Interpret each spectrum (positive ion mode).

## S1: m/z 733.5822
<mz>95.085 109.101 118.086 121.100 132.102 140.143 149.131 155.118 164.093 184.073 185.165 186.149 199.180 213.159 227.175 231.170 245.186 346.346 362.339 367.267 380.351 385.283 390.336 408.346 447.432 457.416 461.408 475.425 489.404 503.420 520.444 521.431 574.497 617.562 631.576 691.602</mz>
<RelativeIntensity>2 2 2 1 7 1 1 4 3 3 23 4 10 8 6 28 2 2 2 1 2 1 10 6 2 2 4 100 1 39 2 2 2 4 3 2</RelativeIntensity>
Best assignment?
Candidate ion formulas, none certain: C40H82N2O7P+ 0.72. The first would be C40H81N2O7P as [M+H]+. Assuming C40H82N2O7P+: assigned ions: 503.420 C29H60O4P+, 475.425 C28H60O3P+, 408.346 C25H46NO3+, 390.336 C25H44NO2+, 231.170 C11H23N2O3+, 227.175 C12H23N2O2+, 213.159 C11H21N2O2+, 199.180 C11H23N2O+, 185.165 C10H21N2O+, 132.102 C6H14NO2+. tR 16.1 min.

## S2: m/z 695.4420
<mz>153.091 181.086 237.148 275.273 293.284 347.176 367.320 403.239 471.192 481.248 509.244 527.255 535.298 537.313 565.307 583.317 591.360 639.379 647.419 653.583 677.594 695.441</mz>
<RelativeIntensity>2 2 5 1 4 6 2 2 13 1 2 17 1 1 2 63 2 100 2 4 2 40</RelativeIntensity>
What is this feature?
Mass differences fit C4H8 to 639.379. Candidate ion formulas, none certain: C42H64O6P+ 0.17. tR 16.1 min.

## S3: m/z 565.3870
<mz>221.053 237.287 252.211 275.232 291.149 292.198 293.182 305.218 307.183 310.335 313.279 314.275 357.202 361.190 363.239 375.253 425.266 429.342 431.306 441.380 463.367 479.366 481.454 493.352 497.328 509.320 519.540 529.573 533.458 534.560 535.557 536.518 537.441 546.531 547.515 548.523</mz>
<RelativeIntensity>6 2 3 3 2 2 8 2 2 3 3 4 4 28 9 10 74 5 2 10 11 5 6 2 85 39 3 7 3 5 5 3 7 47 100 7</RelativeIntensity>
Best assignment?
Best ion formula, uncertain: C36H53O5+. This scan alone may not settle the call. tR 16.2 min.

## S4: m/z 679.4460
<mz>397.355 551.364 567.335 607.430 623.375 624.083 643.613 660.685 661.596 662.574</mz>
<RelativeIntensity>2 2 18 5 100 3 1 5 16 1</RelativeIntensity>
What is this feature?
Best ion formula, uncertain: C42H64O5P+. This scan alone may not settle the call. Some main peaks are unassigned, so the spectrum may be mixed. tR 16.2 min.

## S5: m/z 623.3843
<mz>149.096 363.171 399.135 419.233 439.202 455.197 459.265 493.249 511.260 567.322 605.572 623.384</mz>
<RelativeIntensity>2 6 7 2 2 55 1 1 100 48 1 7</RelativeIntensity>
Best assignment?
Mass differences fit C4H8 to 567.322. Candidate ion formulas, none certain: C38H56O5P+ 0.33. tR 16.2 min.

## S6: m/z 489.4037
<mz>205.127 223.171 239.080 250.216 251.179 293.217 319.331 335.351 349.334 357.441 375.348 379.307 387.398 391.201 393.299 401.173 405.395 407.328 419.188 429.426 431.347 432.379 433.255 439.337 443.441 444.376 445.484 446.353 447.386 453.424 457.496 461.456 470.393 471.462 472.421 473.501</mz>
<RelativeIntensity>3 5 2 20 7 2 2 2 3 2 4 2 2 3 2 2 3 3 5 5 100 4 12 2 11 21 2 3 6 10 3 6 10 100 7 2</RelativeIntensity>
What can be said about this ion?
Best ion formula, uncertain: C30H53N2O3+. This scan alone may not settle the call. Some main peaks are unassigned, so the spectrum may be mixed. tR 16.3 min.

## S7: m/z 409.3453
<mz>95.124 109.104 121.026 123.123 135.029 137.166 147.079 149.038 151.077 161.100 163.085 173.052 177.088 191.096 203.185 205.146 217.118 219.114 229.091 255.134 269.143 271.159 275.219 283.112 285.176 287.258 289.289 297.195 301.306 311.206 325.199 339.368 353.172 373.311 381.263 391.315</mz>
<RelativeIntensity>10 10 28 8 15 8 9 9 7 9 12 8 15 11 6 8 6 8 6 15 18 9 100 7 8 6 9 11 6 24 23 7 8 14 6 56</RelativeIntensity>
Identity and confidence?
Composition C29H45O+; not identified further. This scan alone may not settle the call. Some main peaks are unassigned, so the spectrum may be mixed. tR 16.4 min.

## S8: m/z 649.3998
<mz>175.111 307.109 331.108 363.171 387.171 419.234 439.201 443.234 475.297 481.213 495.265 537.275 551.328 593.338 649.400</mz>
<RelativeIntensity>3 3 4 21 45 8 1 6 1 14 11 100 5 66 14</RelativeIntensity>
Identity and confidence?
Mass differences fit C4H8 to 593.338. Candidate ion formulas, none certain: C40H58O5P+ 0.40. tR 16.4 min.

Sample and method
Source given for the study: soil microbial community
Instrument: LTQ Orbitrap Velos Pro
Preparation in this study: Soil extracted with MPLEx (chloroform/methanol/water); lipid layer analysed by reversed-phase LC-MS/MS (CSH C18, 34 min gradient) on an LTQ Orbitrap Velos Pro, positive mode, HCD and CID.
Run details: treatment: dry soil, no rewetting; time: 0 min after wet-up; material: arid grassland soil; method: LC-MS/MS positive mode, reversed-phase lipidomics
Dataset: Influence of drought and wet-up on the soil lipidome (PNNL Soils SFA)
Keywords: soil lipidomics, drought, wet-up
